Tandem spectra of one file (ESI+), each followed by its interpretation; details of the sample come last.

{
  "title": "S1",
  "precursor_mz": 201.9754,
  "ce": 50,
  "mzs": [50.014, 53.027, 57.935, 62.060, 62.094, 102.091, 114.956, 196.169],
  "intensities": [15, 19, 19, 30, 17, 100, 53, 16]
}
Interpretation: Reads as inorganic or metal-containing ion. A better scan would help confirm this. The spectrum may be mixed. Retention 4.1 min.

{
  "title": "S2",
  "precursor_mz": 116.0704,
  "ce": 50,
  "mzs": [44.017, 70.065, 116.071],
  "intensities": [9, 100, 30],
  "assignment": ["", "C4H8N+ (CH2O2 lost)", "C5H10NO2+ precursor"]
}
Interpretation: C5H10NO2+; most likely C5H9NO2 as [M+H]+. No structure assigned. A better scan would help confirm this. Retention 4.1 min.
Possible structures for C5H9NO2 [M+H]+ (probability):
- Proline, O=C(O)C1CCCN1 0.33
- other 0.67

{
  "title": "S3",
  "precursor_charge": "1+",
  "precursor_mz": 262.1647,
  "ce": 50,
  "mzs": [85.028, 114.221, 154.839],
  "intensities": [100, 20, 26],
  "assignment": ["C4H5O2+ (C8H19NO3 lost)", "", ""]
}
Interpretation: Composition C12H24NO5+; not identified further. A better scan would help confirm this. Retention 4.1 min.

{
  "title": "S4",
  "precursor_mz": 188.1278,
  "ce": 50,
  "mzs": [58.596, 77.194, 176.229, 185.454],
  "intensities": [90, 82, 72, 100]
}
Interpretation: Composition C9H18NO3+; not identified further. This ion alone may not settle the call. Much of the strong signal is not assigned to this ion. Retention 4.1 min.

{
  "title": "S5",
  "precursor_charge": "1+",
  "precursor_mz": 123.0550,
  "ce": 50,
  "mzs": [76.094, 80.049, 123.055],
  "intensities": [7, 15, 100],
  "assignment": ["", "C5H6N+ (HNCO lost)", "C6H7N2O+ precursor"]
}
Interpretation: C6H7N2O+; most likely C6H6N2O as [M+H]+. No structure assigned. A better scan would help confirm this. Retention 4.2 min.
Possible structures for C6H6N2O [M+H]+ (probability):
- Nicotinamide, NC(=O)c1cccnc1 0.44
- Isonicotinamide, NC(=O)c1ccncc1 0.16
- CC1=NNC(=O)C12C=C2 (in silico) 0.03
- other 0.37

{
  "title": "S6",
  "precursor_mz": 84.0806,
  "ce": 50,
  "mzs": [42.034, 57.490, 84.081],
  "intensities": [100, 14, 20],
  "assignment": ["C2H4N+ (C3H6 lost)", "", "C5H10N+ precursor"]
}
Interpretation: Composition C5H10N+; not identified further. A better scan would help confirm this. Retention 4.2 min.

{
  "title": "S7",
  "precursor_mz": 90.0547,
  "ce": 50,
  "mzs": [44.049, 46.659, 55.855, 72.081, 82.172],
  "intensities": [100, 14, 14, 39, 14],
  "assignment": ["C2H6N+ (CH2O2 lost)", "", "", "", ""]
}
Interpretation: Tentatively Alanine, CC(N)C(=O)O (C3H7NO2, [M+H]+). Retention 4.2 min.
Possible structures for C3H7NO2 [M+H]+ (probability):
- Alanine, CC(N)C(=O)O 0.51
- Sarcosine, CNCC(=O)O 0.13
- other 0.36

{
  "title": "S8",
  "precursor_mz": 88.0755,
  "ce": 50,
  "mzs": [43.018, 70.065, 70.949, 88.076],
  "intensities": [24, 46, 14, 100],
  "assignment": ["C2H3O+ (C2H7N lost)", "C4H8N+ (H2O lost)", "", "C4H10NO+ precursor"]
}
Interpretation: C4H10NO+; most likely C4H9NO as [M+H]+. No structure assigned. Retention 4.2 min.
Possible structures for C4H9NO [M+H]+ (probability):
- 2-(1-Aziridinyl)ethanol, OCCN1CC1 0.32
- 3-aminobut-3-en-2-ol, C=C(N)C(C)O 0.06
- (1-methylaziridin-2-yl)methanol, CN1CC1CO 0.04
- other 0.58

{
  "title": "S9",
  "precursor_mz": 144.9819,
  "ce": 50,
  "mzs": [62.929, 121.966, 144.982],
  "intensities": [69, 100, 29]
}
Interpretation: Reads as inorganic or metal-containing ion. Retention 4.2 min.

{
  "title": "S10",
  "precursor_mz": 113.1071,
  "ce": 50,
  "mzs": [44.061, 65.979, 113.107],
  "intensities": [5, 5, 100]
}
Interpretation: Composition C6H13N2+; not identified further. A better scan would help confirm this. Retention 4.2 min.

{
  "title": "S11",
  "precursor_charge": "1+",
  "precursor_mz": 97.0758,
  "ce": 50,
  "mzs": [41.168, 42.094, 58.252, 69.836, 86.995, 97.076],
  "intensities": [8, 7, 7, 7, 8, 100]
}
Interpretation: Composition C5H9N2+; not identified further. A better scan would help confirm this. Retention 4.2 min.

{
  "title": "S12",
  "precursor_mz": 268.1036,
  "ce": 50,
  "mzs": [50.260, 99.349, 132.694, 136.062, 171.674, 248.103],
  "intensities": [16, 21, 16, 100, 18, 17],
  "assignment": ["", "", "", "C5H6N5+ (C5H8O4 lost)", "", ""]
}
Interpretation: Composition C10H14N5O4+; not identified further. A better scan would help confirm this. Retention 4.2 min.
Possible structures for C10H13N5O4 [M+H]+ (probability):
- 2-(hydroxymethyl)-5-(2-imino-1H-purin-9-yl)oxolane-3,4-diol, N=c1nc2c(c[nH]1)ncn2C1OC(CO)C(O)C1O 0.12
- Adenosine, Nc1ncnc2c1ncn2C1OC(CO)C(O)C1O 0.05
- 2-(6-aminopurin-9-yl)oxane-3,4,5-triol, Nc1ncnc2c1ncn2C1OCC(O)C(O)C1O 0.03
- other 0.80

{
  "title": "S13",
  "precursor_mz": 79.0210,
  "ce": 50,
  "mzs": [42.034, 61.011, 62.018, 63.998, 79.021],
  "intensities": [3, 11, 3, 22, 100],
  "assignment": ["", "C2H5S+ (H2O lost)", "", "", "C2H7OS+ precursor"]
}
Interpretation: C2H6OS, seen as [M+H]+; assigned to Dimethyl sulfoxide, C[S+](C)[O-]. Retention 4.2 min.
Possible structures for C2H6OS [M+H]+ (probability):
- Dimethyl sulfoxide, C[S+](C)[O-] 0.90
- other 0.10

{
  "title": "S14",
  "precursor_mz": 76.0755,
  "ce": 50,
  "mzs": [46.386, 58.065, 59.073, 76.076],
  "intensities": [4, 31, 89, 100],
  "assignment": ["", "C3H8N+ (H2O lost)", "", "C3H10NO+ precursor"]
}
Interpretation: C3H9NO, seen as [M+H]+; assigned to Trimethylamine N-oxide, C[N+](C)(C)[O-]. Likely class: Organonitrogen compounds. Retention 4.2 min.
Possible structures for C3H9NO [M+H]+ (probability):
- Trimethylamine N-oxide, C[N+](C)(C)[O-] 0.90
- other 0.10

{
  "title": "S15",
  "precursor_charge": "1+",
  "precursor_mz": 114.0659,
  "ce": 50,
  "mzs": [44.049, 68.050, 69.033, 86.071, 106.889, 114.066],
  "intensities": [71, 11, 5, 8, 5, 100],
  "assignment": ["C2H6N+ (C2H2N2O lost)", "", "", "C3H8N3+ (CO lost)", "", "C4H8N3O+ precursor"]
}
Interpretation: Likely Creatinine, CN1CC(=O)NC1=N (C4H7N3O, [M+H]+). Retention 4.2 min.
Possible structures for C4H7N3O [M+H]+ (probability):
- Creatinine, CN1CC(=O)NC1=N 0.85
- other 0.15

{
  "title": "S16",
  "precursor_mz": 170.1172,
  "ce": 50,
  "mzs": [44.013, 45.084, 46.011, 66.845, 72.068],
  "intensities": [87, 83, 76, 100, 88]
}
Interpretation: Composition C9H16NO2+; not identified further. Much of the strong signal is not assigned to this ion. Retention 4.2 min.

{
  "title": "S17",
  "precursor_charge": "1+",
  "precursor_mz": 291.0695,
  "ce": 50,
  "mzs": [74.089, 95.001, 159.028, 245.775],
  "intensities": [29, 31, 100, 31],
  "assignment": ["", "C4HNO2+•", "C5H4N4NaO+ (C5H8O4 lost)", ""]
}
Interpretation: Ion formula probably C10H12N4NaO5+. Retention 4.2 min.
Possible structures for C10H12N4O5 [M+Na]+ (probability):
- Inosine, O=c1nc[nH]c2c1ncn2C1OC(CO)C(O)C1O 0.37
- other 0.63

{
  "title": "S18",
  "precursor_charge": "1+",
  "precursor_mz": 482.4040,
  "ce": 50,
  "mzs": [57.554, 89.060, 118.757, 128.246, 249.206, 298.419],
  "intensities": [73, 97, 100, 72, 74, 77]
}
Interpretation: Ion formula probably C25H56NO7+. A better scan would help confirm this. Retention 4.2 min.

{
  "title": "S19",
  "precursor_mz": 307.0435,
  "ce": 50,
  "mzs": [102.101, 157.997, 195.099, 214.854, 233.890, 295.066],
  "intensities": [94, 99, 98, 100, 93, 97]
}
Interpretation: Composition C10H12KN4O5+; not identified further. This ion alone may not settle the call. Much of the strong signal is not assigned to this ion. Retention 4.2 min.

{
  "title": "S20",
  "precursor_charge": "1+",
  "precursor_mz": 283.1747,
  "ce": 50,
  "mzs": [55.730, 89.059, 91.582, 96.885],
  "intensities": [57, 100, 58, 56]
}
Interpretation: Composition C12H27O7+; not identified further. A better scan would help confirm this. Much of the strong signal is not assigned to this ion. Retention 4.2 min.

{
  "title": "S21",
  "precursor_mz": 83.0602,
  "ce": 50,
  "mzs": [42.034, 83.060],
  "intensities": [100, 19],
  "assignment": ["C2H4N+ (C2H3N lost)", "C4H7N2+ precursor"]
}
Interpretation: Composition C4H7N2+; not identified further. A better scan would help confirm this. Retention 4.2 min.

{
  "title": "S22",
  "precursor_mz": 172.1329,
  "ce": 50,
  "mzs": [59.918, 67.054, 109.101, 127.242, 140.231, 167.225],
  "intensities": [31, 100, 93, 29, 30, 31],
  "assignment": ["", "C5H7+ (C4H11NO2 lost)", "C8H13+ (CH5NO2 lost)", "", "", ""]
}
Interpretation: Composition C9H18NO2+; not identified further. Retention 4.2 min.

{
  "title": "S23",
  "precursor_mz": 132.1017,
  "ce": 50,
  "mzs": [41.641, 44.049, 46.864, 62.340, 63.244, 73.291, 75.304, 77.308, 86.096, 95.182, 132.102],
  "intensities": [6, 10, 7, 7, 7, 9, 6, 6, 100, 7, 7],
  "assignment": ["", "C2H6N+ (C4H8O2 lost)", "", "", "", "", "", "", "C5H12N+ (CH2O2 lost)", "", "C6H14NO2+ precursor"]
}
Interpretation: C6H14NO2+; most likely C6H13NO2 as [M+H]+. No structure assigned. Likely class: Carboxylic acids and derivatives. Retention 4.2 min.
Possible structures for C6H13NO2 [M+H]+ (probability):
- Leucine, CC(C)CC(N)C(=O)O 0.38
- other 0.62

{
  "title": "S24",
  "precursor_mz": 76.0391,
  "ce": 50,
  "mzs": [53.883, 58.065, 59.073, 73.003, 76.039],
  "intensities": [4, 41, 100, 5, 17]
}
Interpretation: Ion formula probably C2H6NO2+. Much of the strong signal is not assigned to this ion. The spectrum may be mixed. Retention 4.2 min.

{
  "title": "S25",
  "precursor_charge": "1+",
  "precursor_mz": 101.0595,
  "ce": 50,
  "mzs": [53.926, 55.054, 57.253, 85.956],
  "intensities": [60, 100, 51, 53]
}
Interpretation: Composition C5H9O2+; not identified further. Much of the strong signal is not assigned to this ion. Retention 4.2 min.

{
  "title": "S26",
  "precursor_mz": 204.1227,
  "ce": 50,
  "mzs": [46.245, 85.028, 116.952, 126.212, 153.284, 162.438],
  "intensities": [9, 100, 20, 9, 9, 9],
  "assignment": ["", "C4H5O2+ (C5H13NO2 lost)", "", "", "", ""]
}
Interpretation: Composition C9H18NO4+; not identified further. Retention 4.2 min.

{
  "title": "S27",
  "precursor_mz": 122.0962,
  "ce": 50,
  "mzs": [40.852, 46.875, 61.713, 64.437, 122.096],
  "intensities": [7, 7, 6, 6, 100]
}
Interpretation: Ion formula probably C8H12N+. A better scan would help confirm this. Retention 4.2 min.

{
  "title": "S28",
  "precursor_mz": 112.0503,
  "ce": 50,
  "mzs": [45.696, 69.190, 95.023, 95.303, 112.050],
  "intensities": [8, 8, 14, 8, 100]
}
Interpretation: Composition C4H6N3O+; not identified further. A better scan would help confirm this. Retention 4.2 min.

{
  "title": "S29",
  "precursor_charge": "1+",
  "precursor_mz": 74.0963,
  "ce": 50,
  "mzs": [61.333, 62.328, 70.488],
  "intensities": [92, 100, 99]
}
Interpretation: Composition C4H12N+; not identified further. A better scan would help confirm this. Much of the strong signal is not assigned to this ion. Retention 4.2 min.

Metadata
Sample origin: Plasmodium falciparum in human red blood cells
Acquired on: Thermo Orbitrap Exploris 240
This injection: material: red blood cells; health: infected; strain: PfD7-GFP; treatment: vehicle (DMSO); time: 8 h; chromatography: HILIC; Atlantis Premier BEH Z-HILIC (100 x 2.1mm, 1.7um)
Dataset: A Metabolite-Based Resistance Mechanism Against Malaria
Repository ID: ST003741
